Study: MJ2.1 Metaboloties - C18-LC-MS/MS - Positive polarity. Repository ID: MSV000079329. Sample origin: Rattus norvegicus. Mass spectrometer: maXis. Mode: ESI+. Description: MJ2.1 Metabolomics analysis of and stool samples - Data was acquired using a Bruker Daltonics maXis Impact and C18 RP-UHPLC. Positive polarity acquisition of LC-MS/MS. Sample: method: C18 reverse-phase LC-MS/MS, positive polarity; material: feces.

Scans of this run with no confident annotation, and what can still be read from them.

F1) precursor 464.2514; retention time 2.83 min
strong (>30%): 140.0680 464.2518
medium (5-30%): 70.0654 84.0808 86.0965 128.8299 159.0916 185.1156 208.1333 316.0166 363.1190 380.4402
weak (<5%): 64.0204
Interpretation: Ion C25H35N3NaO4+, likely [M+Na]+ of C25H35N3O4; structure open. Likely class: Phenols. This ion alone may not settle the call.
Annotated peaks: m/z 70.0654 C4H8N+; m/z 84.0808 C5H10N+; m/z 86.0965 C5H12N+; m/z 140.0680 C5H11NNaO2+; m/z 159.0916 C10H11N2+; m/z 208.1333 C12H18NO2+; m/z 464.2518 precursor

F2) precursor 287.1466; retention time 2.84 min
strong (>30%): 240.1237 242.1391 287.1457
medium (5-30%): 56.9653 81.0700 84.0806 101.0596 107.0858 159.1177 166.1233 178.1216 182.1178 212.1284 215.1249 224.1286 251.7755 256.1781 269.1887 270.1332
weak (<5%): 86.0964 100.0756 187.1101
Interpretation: Fragments with one fitting formula: 166.1233 C10H16NO+, 107.0858 C8H11+, 101.0596 C5H9O2+, 100.0756 C5H10NO+, 86.0964 C5H12N+, 84.0806 C5H10N+, 81.0700 C6H9+.

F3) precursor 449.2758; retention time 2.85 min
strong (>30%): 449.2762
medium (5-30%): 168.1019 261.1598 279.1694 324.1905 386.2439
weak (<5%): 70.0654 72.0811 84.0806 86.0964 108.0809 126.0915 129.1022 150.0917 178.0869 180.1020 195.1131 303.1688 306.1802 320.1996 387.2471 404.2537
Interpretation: Ion formula probably C23H37N4O5+. This scan alone may not settle the call.
Annotated peaks: m/z 70.0654 C4H8N+; m/z 72.0811 C4H10N+; m/z 84.0806 C5H10N+; m/z 86.0964 C5H12N+; m/z 108.0809 C7H10N+; m/z 126.0915 C7H12NO+; m/z 150.0917 C9H12NO+; m/z 168.1019 C9H14NO2+; m/z 180.1020 C10H14NO2+; m/z 195.1131 C10H15N2O2+; m/z 261.1598 C15H21N2O2+; m/z 279.1694 C15H23N2O3+; m/z 303.1688 C17H23N2O3+; m/z 324.1905 C16H26N3O4+; m/z 386.2439 C22H32N3O3+; m/z 404.2537 C22H34N3O4+; m/z 449.2762 precursor

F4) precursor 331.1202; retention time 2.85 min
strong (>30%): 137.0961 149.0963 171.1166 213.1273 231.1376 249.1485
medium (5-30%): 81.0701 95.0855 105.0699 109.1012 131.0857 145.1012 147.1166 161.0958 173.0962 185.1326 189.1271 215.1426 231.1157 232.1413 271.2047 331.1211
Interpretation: Fragments with one fitting formula: 171.1166 C13H15+, 149.0963 C10H13O+, 147.1166 C11H15+, 145.1012 C11H13+, 137.0961 C9H13O+, 131.0857 C10H11+, 109.1012 C8H13+, 105.0699 C8H9+, 95.0855 C7H11+, 81.0701 C6H9+. Ranked ion formulas (unconfirmed): C15H23O6S+, score 0.16.

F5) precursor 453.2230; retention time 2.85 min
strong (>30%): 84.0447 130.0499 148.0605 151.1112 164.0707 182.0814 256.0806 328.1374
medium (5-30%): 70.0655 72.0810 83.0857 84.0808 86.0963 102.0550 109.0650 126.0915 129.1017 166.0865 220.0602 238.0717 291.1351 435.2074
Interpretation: Ion C22H33N2O8+, likely [M+H]+ of C22H32N2O8; structure open.
Annotated peaks: m/z 70.0655 C4H8N+; m/z 72.0810 C4H10N+; m/z 83.0857 C6H11+; m/z 84.0447 C4H6NO+; m/z 84.0808 C5H10N+; m/z 86.0963 C5H12N+; m/z 102.0550 C4H8NO2+; m/z 109.0650 C7H9O+; m/z 126.0915 C7H12NO+; m/z 129.1017 C6H13N2O+; m/z 130.0499 C5H8NO3+; m/z 148.0605 C5H10NO4+; m/z 151.1112 C10H15O+; m/z 164.0707 C9H10NO2+; m/z 166.0865 C9H12NO2+; m/z 182.0814 C9H12NO3+; m/z 220.0602 C11H10NO4+; m/z 238.0717 C11H12NO5+; m/z 256.0806 C11H14NO6+; m/z 291.1351 C15H19N2O4+

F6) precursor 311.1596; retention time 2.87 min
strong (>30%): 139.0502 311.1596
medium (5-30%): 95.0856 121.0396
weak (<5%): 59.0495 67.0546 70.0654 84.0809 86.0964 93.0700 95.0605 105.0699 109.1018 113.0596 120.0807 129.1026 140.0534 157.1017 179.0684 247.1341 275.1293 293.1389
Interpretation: Ion formula probably C15H23N2O5+. The call may need more than this one scan.
Annotated peaks: m/z 95.0856 C7H11+; m/z 121.0396 C6H5N2O+; m/z 139.0502 C6H7N2O2+; m/z 311.1596 precursor

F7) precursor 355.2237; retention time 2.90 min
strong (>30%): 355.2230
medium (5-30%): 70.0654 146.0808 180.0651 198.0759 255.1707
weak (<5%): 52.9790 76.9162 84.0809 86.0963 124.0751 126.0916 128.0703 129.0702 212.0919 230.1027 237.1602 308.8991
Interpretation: Fragments with one fitting formula: 146.0808 C6H12NO3+, 129.0702 C10H9+, 126.0916 C7H12NO+, 86.0963 C5H12N+, 84.0809 C5H10N+, 70.0654 C4H8N+.

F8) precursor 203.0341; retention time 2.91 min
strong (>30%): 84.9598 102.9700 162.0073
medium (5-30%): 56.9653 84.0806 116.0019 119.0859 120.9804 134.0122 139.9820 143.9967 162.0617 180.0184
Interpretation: Likely calcium adduct ion: CaC5H11N2O4+.

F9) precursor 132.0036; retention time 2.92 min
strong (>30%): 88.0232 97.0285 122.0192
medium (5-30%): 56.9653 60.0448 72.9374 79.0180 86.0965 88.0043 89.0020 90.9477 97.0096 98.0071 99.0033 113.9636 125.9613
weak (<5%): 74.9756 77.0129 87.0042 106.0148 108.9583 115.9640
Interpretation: Not annotated.

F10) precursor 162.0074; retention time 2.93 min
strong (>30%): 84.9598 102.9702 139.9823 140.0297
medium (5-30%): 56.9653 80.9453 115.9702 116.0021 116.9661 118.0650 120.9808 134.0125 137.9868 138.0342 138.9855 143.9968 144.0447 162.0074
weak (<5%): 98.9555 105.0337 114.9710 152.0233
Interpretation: Likely inorganic or metal-containing ion.

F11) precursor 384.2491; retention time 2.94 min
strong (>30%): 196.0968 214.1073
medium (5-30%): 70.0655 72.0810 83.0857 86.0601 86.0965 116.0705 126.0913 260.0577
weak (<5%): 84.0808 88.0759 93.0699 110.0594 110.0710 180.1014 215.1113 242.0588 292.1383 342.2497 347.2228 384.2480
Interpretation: Ion formula probably C19H34N3O5+. This ion alone may not settle the call.
Annotated peaks: m/z 70.0655 C4H8N+; m/z 72.0810 C4H10N+; m/z 83.0857 C6H11+; m/z 86.0601 C4H8NO+; m/z 86.0965 C5H12N+; m/z 110.0710 C5H8N3+; m/z 116.0705 C5H10NO2+; m/z 126.0913 C7H12NO+; m/z 196.0968 C10H14NO3+; m/z 214.1073 C10H16NO4+; m/z 384.2480 precursor

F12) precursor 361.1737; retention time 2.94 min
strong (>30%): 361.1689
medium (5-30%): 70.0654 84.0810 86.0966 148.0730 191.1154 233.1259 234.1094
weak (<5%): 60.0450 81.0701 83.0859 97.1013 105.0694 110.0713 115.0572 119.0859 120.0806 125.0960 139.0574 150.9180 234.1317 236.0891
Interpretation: Fragments with one fitting formula: 125.0960 C8H13O+, 120.0806 C8H10N+, 119.0859 C9H11+, 110.0713 C5H8N3+, 105.0694 C8H9+, 97.1013 C7H13+, 86.0966 C5H12N+, 84.0810 C5H10N+, 83.0859 C6H11+, 81.0701 C6H9+, 70.0654 C4H8N+, 60.0450 C2H6NO+.

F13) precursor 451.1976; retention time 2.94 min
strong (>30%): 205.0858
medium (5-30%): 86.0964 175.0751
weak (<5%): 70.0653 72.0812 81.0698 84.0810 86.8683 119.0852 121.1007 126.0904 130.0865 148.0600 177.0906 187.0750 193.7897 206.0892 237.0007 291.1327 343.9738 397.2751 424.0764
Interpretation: Ion formula probably C24H27N4O5+.
Annotated peaks: m/z 86.0964 C5H12N+; m/z 175.0751 C11H11O2+; m/z 205.0858 C12H13O3+

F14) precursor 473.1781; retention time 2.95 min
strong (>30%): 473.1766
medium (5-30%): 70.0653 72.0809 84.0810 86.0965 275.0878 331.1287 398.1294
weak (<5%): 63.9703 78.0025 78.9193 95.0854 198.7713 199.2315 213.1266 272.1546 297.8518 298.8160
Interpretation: Fragments with one fitting formula: 95.0854 C7H11+, 86.0965 C5H12N+, 84.0810 C5H10N+, 72.0809 C4H10N+, 70.0653 C4H8N+.

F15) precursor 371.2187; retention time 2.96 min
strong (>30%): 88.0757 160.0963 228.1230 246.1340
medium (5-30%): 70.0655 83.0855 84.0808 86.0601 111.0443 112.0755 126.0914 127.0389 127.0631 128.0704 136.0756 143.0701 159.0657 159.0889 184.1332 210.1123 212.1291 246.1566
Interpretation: Fragments with one fitting formula: 143.0701 C7H11O3+, 136.0756 C8H10NO+, 127.0389 C6H7O3+, 126.0914 C7H12NO+, 112.0755 C6H10NO+, 111.0443 C6H7O2+, 88.0757 C4H10NO+, 86.0601 C4H8NO+, 84.0808 C5H10N+, 83.0855 C6H11+, 70.0655 C4H8N+. Ranked ion formulas (unconfirmed): C18H31N2O6+, score 0.09.

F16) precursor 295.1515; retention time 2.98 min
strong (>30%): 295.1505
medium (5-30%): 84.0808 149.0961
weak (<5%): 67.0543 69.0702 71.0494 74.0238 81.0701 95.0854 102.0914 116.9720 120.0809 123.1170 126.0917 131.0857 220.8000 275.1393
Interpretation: Fragments with one fitting formula: 131.0857 C10H11+, 126.0917 C7H12NO+, 123.1170 C9H15+, 120.0809 C8H10N+, 102.0914 C5H12NO+, 95.0854 C7H11+, 84.0808 C5H10N+, 81.0701 C6H9+, 74.0238 C2H4NO2+, 71.0494 C4H7O+, 69.0702 C5H9+, 67.0543 C5H7+.

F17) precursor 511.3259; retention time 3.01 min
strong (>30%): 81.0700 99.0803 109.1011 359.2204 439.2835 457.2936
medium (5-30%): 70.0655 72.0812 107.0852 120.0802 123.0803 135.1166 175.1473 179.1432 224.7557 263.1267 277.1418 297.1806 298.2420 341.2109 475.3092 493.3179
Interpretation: Neutral losses: 3 H2O to 457.2936. Fragments with one fitting formula: 135.1166 C10H15+, 123.0803 C8H11O+, 120.0802 C8H10N+, 109.1011 C8H13+, 107.0852 C8H11+, 99.0803 C6H11O+, 81.0700 C6H9+, 72.0812 C4H10N+, 70.0655 C4H8N+.

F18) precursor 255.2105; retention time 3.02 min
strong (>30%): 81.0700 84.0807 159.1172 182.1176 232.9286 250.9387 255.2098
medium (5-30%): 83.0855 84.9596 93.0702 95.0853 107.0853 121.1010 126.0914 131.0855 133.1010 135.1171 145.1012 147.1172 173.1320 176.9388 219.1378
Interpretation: Fragments with one fitting formula: 173.1320 C13H17+, 159.1172 C12H15+, 147.1172 C11H15+, 145.1012 C11H13+, 135.1171 C10H15+, 133.1010 C10H13+, 131.0855 C10H11+, 121.1010 C9H13+, 107.0853 C8H11+, 95.0853 C7H11+, 93.0702 C7H9+, 83.0855 C6H11+, 81.0700 C6H9+.

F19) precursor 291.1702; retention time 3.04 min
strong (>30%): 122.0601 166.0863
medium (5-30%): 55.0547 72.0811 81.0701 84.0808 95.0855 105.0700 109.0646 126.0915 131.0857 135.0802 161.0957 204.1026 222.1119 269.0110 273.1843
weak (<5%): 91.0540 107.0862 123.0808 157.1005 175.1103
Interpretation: Ion C16H23N2O3+, likely [M+H]+ of C16H22N2O3; structure open. This scan alone may not settle the call.
Ranked candidates for C16H22N2O3 [M+H]+: CC1CCN(C(=O)NC(Cc2ccccc2)C(=O)O)CC1 (11%); other (89%)
Annotated peaks: m/z 55.0547 C4H7+; m/z 72.0811 C4H10N+; m/z 81.0701 C6H9+; m/z 84.0808 C5H10N+; m/z 91.0540 C7H7+; m/z 95.0855 C7H11+; m/z 105.0700 C8H9+; m/z 107.0862 C8H11+; m/z 109.0646 C7H9O+; m/z 122.0601 C7H8NO+; m/z 123.0808 C8H11O+; m/z 126.0915 C7H12NO+; m/z 131.0857 C10H11+; m/z 135.0802 C9H11O+; m/z 157.1005 C12H13+; m/z 161.0957 C11H13O+; m/z 166.0863 C9H12NO2+; m/z 204.1026 C12H14NO2+; m/z 222.1119 C12H16NO3+

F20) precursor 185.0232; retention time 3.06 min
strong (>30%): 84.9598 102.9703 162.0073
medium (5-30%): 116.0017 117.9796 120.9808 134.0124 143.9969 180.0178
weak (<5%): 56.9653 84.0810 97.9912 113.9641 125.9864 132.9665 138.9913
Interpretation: Likely calcium adduct ion: CaC5H9N2O3+.

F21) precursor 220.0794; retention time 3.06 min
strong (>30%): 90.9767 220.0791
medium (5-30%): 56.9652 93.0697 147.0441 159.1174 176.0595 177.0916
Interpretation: Fragments with one fitting formula: 93.0697 C7H9+.

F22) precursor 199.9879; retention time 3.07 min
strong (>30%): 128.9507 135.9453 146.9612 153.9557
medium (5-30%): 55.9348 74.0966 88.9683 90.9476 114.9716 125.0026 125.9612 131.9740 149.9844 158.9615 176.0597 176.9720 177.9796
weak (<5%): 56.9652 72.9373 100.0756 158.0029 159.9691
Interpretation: Likely inorganic or metal-containing ion.
